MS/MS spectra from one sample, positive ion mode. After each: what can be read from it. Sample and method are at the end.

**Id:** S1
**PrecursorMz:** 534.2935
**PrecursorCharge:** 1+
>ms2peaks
[86.0969,19] C5H12N+,
[104.1072,100] C5H14NO+,
[475.2214,19] C21H41KO7P+ (loss of C3H9N),
[534.2956,38] C24H50KNO7P+ (precursor)
END
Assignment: Likely the lipid LPC 16:0 (C24H50NO7P, [M+K]+). Confidence 0.82. Retention 2.7 min.

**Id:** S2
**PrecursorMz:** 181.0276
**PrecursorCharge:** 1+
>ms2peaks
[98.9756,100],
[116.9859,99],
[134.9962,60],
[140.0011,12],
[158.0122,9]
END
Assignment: Reads as inorganic or metal-containing ion. Confidence 0.80. Retention 2.8 min.

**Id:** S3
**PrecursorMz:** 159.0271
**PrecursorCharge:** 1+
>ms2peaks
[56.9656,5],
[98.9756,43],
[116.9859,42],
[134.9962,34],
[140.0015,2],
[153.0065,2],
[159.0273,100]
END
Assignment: Reads as inorganic or metal-containing ion. Confidence 0.80. Retention 2.9 min.

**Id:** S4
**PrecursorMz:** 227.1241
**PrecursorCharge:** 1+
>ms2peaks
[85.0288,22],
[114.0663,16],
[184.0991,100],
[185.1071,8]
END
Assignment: By mass alone: 114.0663 C4H8N3O+. Retention 3.1 min.

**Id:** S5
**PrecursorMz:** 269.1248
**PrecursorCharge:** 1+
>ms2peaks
[182.0573,60] C10H9NNaO+ (loss of C4H9NO),
[210.0521,100] C11H9NNaO2+ (loss of C3H9N),
[269.1251,37] C14H18N2NaO2+ (precursor)
END
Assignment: Ion C14H18N2NaO2+, likely [M+Na]+ of C14H18N2O2; structure open. This scan alone may not settle the call. Confidence 0.70. Retention 3.1 min.
Candidates for C14H18N2O2 [M+Na]+, with the chance of each: Quinterenol, CC(C)NCC(O)c1ccc(O)c2ncccc12: 0.23; other: 0.77

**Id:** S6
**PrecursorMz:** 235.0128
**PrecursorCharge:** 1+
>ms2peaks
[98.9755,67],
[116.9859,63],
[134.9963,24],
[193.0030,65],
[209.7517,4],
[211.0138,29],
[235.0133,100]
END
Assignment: Precursor loses C2H2O to 193.0030. Formula candidates: C4H13O7P2+, score 0.12. Retention 3.1 min.

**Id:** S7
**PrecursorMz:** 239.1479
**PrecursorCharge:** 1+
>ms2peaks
[89.0601,100] C4H9O2+ (loss of C6H14O4),
[133.0856,37] C6H13O3+ (loss of C4H10O3),
[208.8439,10]
END
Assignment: Tentatively pentaethylene glycol, OCCOCCOCCOCCOCCO (C10H22O6, [M+H]+). Class: Organooxygen compounds. Confidence 0.65. Retention 3.2 min.
Candidates for C10H22O6 [M+H]+, with the chance of each: pentaethylene glycol, OCCOCCOCCOCCOCCO: 0.65; other: 0.35

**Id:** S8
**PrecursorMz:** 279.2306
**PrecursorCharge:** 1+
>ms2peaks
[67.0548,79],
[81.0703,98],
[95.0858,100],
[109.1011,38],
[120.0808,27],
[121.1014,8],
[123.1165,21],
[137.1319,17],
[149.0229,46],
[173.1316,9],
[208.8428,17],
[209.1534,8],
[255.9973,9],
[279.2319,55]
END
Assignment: Formula candidates: C18H31O2+, score 0.90. Assuming C18H31O2+: main product ions: 209.1534 C13H21O2+, 137.1319 C10H17+, 123.1165 C9H15+, 121.1014 C9H13+, 109.1011 C8H13+, 95.0858 C7H11+, 81.0703 C6H9+, 67.0548 C5H7+. Retention 3.2 min.

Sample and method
Organism: Homo sapiens
Mass spectrometer: Q-Exactive HF
Treatment: before mindfulness training (control)
Time: before training
Data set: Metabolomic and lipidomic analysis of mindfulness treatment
